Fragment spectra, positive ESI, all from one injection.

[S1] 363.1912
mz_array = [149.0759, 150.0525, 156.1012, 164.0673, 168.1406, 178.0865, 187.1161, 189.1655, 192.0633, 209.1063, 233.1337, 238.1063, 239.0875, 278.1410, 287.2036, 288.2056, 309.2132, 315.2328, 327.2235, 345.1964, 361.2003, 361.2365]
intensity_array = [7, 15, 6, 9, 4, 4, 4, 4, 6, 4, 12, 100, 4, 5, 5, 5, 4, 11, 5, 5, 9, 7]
Formula candidates: C19H27N2O5+ 0.10. Retention 3.7 min.

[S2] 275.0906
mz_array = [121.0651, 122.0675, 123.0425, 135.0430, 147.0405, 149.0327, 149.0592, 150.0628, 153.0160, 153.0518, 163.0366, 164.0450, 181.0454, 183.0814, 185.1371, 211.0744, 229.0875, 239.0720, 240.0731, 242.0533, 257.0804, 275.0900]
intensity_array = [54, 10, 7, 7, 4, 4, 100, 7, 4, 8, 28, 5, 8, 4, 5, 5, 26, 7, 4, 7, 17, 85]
assignment = ["C8H9O+ loss of C7H6O4", "", "C7H7O2+ loss of C8H8O3", "C8H7O2+ loss of C7H8O3", "", "", "C9H9O2+ loss of C6H6O3", "", "", "", "", "", "", "", "", "C14H11O2+ loss of CH2O2 + H2O", "", "", "", "", "C15H13O4+ loss of H2O", "C15H15O5+ (precursor)"]
Ion formula C15H15O5+; adduct and structure open. This scan alone may not settle the call. Retention 3.7 min.

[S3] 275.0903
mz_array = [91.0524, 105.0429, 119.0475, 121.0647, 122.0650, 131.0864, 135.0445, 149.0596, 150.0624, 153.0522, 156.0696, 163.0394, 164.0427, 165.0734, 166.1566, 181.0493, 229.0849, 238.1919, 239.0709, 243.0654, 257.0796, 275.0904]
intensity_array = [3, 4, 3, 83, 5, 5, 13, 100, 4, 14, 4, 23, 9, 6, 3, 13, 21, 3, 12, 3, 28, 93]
assignment = ["", "", "", "C8H9O+ loss of C7H6O4", "", "", "C8H7O2+ loss of C7H8O3", "C9H9O2+ loss of C6H6O3", "", "", "", "C9H7O3+ loss of C6H8O2", "", "", "", "C9H9O4+ loss of C6H6O", "C14H13O3+ loss of CH2O2", "", "", "", "C15H13O4+ loss of H2O", "C15H15O5+ (precursor)"]
[M+H]+ of C15H14O5; a weak lead is 5'-Hydroxy-O-desmethylangolensin, CC(C(=O)c1cc(O)c(O)cc1O)c1ccc(O)cc1 or something close to it. Likely class: Stilbenes. Retention 3.7 min.
Structure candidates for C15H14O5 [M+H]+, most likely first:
- 6'-Hydroxy-O-desmethylangolensin, CC(C(=O)c1c(O)cc(O)cc1O)c1ccc(O)cc1, p=0.27
- 3'-Hydroxy-O-desmethylangolensin, CC(C(=O)c1ccc(O)c(O)c1O)c1ccc(O)cc1, p=0.17
- 5'-Hydroxy-O-desmethylangolensin, CC(C(=O)c1cc(O)c(O)cc1O)c1ccc(O)cc1, p=0.14
- 2,5-dihydroxy-4-[1-(4-hydroxyphenyl)ethyl]benzoic acid, CC(c1ccc(O)cc1)c1cc(O)c(C(=O)O)cc1O, p=0.04
- something else, p=0.38

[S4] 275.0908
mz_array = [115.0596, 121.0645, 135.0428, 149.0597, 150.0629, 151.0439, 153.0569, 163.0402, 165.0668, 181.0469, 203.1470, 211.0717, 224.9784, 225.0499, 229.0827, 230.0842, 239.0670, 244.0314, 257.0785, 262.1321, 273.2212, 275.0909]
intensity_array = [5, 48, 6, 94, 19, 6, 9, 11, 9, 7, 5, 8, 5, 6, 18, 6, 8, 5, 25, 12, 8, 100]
assignment = ["", "C8H9O+ loss of C7H6O4", "C8H7O2+ loss of C7H8O3", "C9H9O2+ loss of C6H6O3", "", "", "", "", "", "", "", "", "", "", "", "", "", "", "C15H13O4+ loss of H2O", "", "", "C15H15O5+ (precursor)"]
Ion C15H15O5+, likely [M+H]+ of C15H14O5; structure open. Retention 3.7 min.

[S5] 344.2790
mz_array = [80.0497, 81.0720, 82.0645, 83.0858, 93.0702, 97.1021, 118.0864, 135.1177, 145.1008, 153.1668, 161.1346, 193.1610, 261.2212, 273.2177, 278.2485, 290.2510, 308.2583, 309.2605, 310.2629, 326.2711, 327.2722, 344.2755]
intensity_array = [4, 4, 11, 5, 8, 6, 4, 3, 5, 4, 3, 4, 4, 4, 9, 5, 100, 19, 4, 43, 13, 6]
assignment = ["", "", "C5H8N+", "C6H11+", "C7H9+", "", "", "", "C11H13+ loss of C8H25NO4", "", "", "", "", "", "C18H32NO+ loss of CH6O3", "", "C19H34NO2+ loss of 2 H2O", "", "", "", "", "C19H38NO4+ (precursor)"]
Ion formula C19H38NO4+; adduct and structure open. This scan alone may not settle the call. Retention 3.7 min.

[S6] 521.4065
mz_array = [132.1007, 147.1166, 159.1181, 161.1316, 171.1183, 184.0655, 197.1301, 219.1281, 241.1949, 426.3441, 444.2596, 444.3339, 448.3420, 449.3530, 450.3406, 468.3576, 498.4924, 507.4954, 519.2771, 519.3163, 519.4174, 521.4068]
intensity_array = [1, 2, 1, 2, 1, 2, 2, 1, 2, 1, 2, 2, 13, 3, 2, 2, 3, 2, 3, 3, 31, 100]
By mass alone: 161.1316 C12H17+, 147.1166 C11H15+. Retention 3.8 min.

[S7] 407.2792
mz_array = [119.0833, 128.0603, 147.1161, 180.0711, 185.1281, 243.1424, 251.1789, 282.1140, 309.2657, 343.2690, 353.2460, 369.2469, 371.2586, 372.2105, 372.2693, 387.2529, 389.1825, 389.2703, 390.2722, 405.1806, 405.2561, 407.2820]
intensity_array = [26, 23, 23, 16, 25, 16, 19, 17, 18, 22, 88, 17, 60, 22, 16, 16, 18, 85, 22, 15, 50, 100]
Neutral losses: 2 H2O to 371.2586, 3 H2O to 353.2460. By mass alone: 147.1161 C11H15+. Retention 3.8 min.

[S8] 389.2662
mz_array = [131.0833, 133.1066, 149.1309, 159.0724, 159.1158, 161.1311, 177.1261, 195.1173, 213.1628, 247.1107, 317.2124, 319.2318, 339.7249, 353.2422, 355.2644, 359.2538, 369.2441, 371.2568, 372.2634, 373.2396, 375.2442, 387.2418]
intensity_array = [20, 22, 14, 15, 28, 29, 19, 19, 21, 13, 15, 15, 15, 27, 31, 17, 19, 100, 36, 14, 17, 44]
Ion formula C24H37O4+; adduct and structure open. This scan alone may not settle the call. Retention 3.8 min.

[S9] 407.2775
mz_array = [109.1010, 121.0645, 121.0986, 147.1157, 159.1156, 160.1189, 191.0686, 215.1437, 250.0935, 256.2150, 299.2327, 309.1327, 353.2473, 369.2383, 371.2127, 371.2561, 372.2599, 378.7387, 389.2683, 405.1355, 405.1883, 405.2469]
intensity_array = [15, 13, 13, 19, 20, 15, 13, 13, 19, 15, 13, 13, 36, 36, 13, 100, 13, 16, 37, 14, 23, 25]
Ion formula C24H39O5+; adduct and structure open. Retention 3.8 min.

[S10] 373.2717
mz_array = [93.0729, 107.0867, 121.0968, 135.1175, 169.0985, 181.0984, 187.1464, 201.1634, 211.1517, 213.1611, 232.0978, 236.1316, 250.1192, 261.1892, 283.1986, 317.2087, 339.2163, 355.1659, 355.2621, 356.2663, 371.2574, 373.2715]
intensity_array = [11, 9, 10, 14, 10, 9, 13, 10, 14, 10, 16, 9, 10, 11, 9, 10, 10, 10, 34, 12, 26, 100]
Best ion formula, uncertain: C24H37O3+. Retention 3.8 min.

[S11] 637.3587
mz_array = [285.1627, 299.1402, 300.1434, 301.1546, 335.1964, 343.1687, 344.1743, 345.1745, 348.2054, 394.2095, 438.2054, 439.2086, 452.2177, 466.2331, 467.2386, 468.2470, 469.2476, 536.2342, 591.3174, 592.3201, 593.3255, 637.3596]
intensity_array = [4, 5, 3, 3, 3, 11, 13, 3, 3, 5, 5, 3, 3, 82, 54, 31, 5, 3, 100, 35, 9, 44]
assignment = ["", "", "", "", "", "C24H23O2+", "C22H22N3O+", "", "", "C23H28N3O3+", "", "", "", "C26H32N3O5+ loss of C9H17NO2", "C28H35O6+ loss of C7H14N4O", "C26H34N3O5+ loss of C9H15NO2", "", "", "C33H43N4O6+ loss of C2H6O", "", "", "C35H49N4O7+ (precursor)"]
Best ion formula, uncertain: C35H49N4O7+. Retention 3.8 min.

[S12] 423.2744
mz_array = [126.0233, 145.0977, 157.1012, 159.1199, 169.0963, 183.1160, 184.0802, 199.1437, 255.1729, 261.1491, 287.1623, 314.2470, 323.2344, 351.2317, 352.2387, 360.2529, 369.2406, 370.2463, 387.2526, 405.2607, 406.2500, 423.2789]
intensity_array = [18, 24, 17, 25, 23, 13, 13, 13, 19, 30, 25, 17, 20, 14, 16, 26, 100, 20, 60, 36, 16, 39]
Ion C24H39O6+, likely [M+H]+ of C24H38O6; structure open. Retention 3.8 min.

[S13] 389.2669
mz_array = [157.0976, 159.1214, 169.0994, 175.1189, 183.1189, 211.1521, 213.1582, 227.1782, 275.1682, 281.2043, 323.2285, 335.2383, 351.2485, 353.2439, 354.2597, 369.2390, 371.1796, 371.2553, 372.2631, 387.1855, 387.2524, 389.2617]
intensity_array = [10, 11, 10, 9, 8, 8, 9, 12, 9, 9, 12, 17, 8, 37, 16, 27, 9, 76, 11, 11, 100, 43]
Best ion formula, uncertain: C24H37O4+. Retention 3.8 min.

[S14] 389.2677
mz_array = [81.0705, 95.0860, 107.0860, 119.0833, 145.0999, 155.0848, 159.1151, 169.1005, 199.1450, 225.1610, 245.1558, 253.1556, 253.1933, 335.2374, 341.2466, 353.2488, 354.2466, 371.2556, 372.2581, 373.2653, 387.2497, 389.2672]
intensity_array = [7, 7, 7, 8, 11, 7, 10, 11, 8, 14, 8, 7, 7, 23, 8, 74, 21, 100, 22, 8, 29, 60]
Ion formula C24H37O4+; adduct and structure open. Retention 3.9 min.

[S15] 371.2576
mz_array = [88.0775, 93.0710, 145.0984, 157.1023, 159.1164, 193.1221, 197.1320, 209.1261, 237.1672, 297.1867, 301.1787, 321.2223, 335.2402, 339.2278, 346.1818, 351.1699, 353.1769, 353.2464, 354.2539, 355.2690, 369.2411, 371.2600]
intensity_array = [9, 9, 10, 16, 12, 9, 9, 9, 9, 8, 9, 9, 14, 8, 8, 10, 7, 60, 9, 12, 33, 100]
Neutral losses: H2O to 353.2464. By mass alone: 159.1164 C12H15+. Retention 3.9 min.

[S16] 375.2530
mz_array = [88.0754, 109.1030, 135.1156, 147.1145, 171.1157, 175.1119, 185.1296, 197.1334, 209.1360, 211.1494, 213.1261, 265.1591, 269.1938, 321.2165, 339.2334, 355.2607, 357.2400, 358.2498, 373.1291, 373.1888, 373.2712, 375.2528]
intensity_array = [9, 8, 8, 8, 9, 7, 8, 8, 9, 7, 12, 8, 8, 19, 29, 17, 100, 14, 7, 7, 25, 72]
assignment = ["", "", "C10H15+", "", "C13H15+", "C12H15O+", "", "", "", "", "C15H17O+ loss of C8H18O3", "", "", "", "", "", "C23H33O3+ loss of H2O", "C23H34O3+•", "", "", "", "C23H35O4+ (precursor)"]
Ion C23H35O4+, likely [M+H]+ of C23H34O4; structure open. This scan alone may not settle the call. Retention 3.9 min.

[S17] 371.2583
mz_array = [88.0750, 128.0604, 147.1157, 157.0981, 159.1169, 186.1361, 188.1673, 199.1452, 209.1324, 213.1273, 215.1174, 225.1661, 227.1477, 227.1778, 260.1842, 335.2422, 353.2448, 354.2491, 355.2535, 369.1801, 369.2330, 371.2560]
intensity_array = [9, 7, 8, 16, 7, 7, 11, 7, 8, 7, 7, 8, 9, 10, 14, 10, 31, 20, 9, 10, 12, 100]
By mass alone: 159.1169 C12H15+, 147.1157 C11H15+, 88.0750 C4H10NO+. Retention 3.9 min.

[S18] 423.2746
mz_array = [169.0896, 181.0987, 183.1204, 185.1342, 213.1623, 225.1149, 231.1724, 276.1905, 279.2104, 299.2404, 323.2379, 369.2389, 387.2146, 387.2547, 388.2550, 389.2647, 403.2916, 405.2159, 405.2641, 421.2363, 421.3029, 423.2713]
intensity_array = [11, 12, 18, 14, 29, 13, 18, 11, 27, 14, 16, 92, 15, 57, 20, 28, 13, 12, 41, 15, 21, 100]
Best ion formula, uncertain: C24H39O6+. Retention 3.9 min.

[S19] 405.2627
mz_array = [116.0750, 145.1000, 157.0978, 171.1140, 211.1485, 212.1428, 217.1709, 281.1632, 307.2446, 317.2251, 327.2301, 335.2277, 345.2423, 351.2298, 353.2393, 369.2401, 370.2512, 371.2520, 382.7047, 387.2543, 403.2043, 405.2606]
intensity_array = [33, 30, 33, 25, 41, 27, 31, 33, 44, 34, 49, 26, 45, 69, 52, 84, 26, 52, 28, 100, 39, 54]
Ion C24H37O5+, likely [M+H]+ of C24H36O5; structure open. Retention 3.9 min.

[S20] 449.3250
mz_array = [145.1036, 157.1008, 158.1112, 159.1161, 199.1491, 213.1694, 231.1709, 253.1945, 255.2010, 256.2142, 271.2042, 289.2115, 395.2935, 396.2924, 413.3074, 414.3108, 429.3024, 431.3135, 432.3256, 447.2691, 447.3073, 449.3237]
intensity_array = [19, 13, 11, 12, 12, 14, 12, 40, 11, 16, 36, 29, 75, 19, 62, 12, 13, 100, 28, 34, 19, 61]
Ion formula C27H45O5+; adduct and structure open. Retention 3.9 min.

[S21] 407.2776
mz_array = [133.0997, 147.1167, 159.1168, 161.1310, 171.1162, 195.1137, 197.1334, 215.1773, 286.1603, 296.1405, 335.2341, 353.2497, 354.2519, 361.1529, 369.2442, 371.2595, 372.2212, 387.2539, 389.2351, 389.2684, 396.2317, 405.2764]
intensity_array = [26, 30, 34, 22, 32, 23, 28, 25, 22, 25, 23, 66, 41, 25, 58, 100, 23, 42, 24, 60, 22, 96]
Ion formula C24H39O5+; adduct and structure open. This scan alone may not settle the call. Retention 3.9 min.

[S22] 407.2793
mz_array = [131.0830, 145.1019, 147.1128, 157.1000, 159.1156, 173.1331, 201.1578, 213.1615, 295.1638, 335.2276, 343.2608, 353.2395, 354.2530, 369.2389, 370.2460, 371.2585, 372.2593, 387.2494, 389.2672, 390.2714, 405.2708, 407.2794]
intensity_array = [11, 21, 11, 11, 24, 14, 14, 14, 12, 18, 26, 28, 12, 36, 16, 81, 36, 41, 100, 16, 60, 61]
Ion formula C24H39O5+; adduct and structure open. Retention 3.9 min.

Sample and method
Organism: Mus musculus
Acquired on: Bruker impact HD (Q-TOF)
Study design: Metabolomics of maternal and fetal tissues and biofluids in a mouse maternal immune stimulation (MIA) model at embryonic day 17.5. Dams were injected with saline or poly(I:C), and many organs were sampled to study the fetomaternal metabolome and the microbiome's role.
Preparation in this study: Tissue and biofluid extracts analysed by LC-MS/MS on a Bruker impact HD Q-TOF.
This injection: treatment: saline (vehicle control); material: feces; time: embryonic day 17.5
Data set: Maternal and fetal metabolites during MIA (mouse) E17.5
Tags: Microbiome, pregnancy, fetomaternal
Accession: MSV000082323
